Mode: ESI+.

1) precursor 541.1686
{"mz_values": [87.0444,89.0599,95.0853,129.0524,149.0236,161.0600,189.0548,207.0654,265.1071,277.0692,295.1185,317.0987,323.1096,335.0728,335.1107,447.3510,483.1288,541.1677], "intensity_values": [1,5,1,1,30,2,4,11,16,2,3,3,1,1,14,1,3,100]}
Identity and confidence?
Low-mass fragments fit 89.0599 C4H9O2+. Often a marker: 89.0599 (polyethylene glycol unit); isomers are possible. No formula scored well. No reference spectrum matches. Elutes at 7.9 min.

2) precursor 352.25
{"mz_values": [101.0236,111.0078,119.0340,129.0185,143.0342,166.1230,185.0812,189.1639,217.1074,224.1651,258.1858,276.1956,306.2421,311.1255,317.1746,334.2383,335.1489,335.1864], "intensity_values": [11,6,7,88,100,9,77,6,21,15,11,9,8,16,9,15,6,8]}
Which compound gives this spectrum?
Low-mass fragments fit 166.1230 C10H16NO+, 143.0342 C6H7O4+, 129.0185 C5H5O4+, 111.0078 C5H3O3+, 101.0236 C4H5O3+. No formula scored well. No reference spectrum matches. Elutes at 7.7 min.

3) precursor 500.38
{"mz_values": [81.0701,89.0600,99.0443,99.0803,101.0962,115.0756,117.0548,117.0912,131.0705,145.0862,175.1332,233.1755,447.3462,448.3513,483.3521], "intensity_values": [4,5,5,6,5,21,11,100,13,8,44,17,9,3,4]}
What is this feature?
Low-mass fragments fit 145.0862 C7H13O3+, 131.0705 C6H11O3+, 117.0912 C6H13O2+, 117.0548 C5H9O3+, 115.0756 C6H11O2+, 101.0962 C6H13O+, 99.0803 C6H11O+, 89.0600 C4H9O2+. No formula scored well. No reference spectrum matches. Elutes at 7.8 min.

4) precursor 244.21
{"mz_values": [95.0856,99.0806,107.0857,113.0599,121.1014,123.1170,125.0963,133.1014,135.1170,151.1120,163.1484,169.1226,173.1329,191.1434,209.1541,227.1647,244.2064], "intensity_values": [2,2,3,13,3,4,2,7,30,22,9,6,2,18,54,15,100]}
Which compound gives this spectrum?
No formula scored well. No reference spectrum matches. Elutes at 8.0 min.

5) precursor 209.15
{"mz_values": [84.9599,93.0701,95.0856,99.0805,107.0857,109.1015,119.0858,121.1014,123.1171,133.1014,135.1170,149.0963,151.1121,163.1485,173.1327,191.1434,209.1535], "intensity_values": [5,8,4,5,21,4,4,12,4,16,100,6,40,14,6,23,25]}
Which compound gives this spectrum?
No formula scored well. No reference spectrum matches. Elutes at 7.8 min.

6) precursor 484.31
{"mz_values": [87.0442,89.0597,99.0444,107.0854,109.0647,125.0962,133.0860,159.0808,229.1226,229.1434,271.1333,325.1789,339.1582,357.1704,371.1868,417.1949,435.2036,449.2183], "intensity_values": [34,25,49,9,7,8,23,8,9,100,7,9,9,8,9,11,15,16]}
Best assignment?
Low-mass fragments fit 133.0860 C6H13O3+, 125.0962 C8H13O+, 109.0647 C7H9O+, 107.0854 C8H11+, 99.0444 C5H7O2+, 89.0597 C4H9O2+, 87.0442 C4H7O2+. Often a marker: 133.0860 (polyethylene glycol unit), 89.0597 (polyethylene glycol unit); isomers are possible. No formula scored well. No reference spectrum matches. Elutes at 7.9 min.

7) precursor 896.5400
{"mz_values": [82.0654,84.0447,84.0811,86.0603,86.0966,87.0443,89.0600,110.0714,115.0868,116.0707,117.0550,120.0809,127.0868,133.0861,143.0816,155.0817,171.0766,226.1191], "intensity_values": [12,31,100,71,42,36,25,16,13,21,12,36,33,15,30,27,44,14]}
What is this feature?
Low-mass fragments fit 171.0766 C7H11N2O3+, 155.0817 C7H11N2O2+, 143.0816 C6H11N2O2+, 133.0861 C6H13O3+, 127.0868 C6H11N2O+, 120.0809 C8H10N+, 117.0550 C5H9O3+, 116.0707 C5H10NO2+, 115.0868 C5H11N2O+, 110.0714 C5H8N3+, 89.0600 C4H9O2+, 87.0443 C4H7O2+, 86.0966 C5H12N+, 86.0603 C4H8NO+, 84.0811 C5H10N+, 84.0447 C4H6NO+, 82.0654 C5H8N+. Often a marker: 120.0809 (phenylalanine immonium), 110.0714 (histidine immonium), 89.0600 (polyethylene glycol unit); isomers are possible. No formula scored well. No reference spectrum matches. Elutes at 8.0 min.

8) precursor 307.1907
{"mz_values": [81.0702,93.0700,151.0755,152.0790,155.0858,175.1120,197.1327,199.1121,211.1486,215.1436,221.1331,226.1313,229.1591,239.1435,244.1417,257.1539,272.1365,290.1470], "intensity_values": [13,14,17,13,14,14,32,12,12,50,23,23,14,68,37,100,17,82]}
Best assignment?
Low-mass fragments fit 93.0700 C7H9+, 81.0702 C6H9+. No formula scored well. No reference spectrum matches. Elutes at 7.8 min.

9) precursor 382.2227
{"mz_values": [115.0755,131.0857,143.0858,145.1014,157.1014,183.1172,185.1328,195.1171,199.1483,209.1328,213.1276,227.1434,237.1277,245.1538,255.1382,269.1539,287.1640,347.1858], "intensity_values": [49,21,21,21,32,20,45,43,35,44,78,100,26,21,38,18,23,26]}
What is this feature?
Low-mass fragments fit 157.1014 C12H13+, 145.1014 C11H13+, 143.0858 C11H11+, 131.0857 C10H11+, 115.0755 C6H11O2+. No formula scored well. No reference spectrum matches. Elutes at 7.9 min.

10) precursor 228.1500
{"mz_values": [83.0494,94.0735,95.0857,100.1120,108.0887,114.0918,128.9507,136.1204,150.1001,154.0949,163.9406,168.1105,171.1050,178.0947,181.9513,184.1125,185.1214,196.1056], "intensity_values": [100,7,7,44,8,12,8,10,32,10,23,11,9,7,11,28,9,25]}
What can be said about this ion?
Low-mass fragments fit 100.1120 C6H14N+, 95.0857 C7H11+. No formula scored well. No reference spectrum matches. Elutes at 7.9 min.

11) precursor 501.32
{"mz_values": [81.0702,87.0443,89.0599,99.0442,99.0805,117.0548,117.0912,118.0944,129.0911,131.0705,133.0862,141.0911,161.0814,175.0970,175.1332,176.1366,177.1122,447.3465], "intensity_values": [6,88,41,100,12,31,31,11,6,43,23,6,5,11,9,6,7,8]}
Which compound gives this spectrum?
Low-mass fragments fit 161.0814 C7H13O4+, 141.0911 C8H13O2+, 133.0862 C6H13O3+, 131.0705 C6H11O3+, 129.0911 C7H13O2+, 117.0912 C6H13O2+, 117.0548 C5H9O3+, 99.0805 C6H11O+, 99.0442 C5H7O2+, 89.0599 C4H9O2+, 87.0443 C4H7O2+, 81.0702 C6H9+. Often a marker: 133.0862 (polyethylene glycol unit), 89.0599 (polyethylene glycol unit); isomers are possible. No formula scored well. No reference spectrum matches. Elutes at 7.8 min.

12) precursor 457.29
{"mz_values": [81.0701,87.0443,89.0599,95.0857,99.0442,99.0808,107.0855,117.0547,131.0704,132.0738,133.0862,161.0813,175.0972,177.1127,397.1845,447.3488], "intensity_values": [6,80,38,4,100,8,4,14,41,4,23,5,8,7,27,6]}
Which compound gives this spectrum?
Low-mass fragments fit 161.0813 C7H13O4+, 133.0862 C6H13O3+, 131.0704 C6H11O3+, 117.0547 C5H9O3+, 99.0808 C6H11O+, 99.0442 C5H7O2+, 89.0599 C4H9O2+, 87.0443 C4H7O2+, 81.0701 C6H9+. Often a marker: 133.0862 (polyethylene glycol unit), 89.0599 (polyethylene glycol unit); isomers are possible. No formula scored well. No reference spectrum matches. Elutes at 7.9 min.

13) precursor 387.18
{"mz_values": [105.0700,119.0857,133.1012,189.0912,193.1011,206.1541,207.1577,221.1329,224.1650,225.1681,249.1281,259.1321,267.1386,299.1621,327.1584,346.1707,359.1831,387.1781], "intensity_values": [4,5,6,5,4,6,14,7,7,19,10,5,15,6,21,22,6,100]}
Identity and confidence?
Low-mass fragments fit 133.1012 C10H13+, 119.0857 C9H11+, 105.0700 C8H9+. No formula scored well. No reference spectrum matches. Elutes at 7.9 min.

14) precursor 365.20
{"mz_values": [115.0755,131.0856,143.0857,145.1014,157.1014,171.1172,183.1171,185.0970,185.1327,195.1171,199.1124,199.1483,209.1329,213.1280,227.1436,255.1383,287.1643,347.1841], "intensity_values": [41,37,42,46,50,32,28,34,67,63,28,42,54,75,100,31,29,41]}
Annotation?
Probably not a sample metabolite as such: calcium adduct ion, CaC16H36NO3Cl+. A better scan would help confirm this. Elutes at 7.9 min.

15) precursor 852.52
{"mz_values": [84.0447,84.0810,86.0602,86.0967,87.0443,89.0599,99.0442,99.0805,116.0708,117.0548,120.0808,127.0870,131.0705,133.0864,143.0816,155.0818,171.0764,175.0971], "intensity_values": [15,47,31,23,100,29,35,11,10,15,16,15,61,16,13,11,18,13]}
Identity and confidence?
Low-mass fragments fit 171.0764 C7H11N2O3+, 155.0818 C7H11N2O2+, 143.0816 C6H11N2O2+, 133.0864 C6H13O3+, 131.0705 C6H11O3+, 127.0870 C6H11N2O+, 120.0808 C8H10N+, 117.0548 C5H9O3+, 116.0708 C5H10NO2+, 99.0805 C6H11O+, 99.0442 C5H7O2+, 89.0599 C4H9O2+, 87.0443 C4H7O2+, 86.0967 C5H12N+, 86.0602 C4H8NO+, 84.0810 C5H10N+, 84.0447 C4H6NO+. Often a marker: 133.0864 (polyethylene glycol unit), 120.0808 (phenylalanine immonium), 89.0599 (polyethylene glycol unit); isomers are possible. No formula scored well. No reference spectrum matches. Elutes at 7.7 min.

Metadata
Source given for the study: environmental samples
Instrument: Q Exactive
Preparation in this study: Water samples extracted by solid-phase extraction (PPL), analyzed by LC-MS/MS on a Q Exactive, positive-mode data-dependent acquisition.
Material: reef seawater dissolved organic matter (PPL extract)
Setting: coral reef, Moorea
Extract: solid-phase extraction (PPL)
Data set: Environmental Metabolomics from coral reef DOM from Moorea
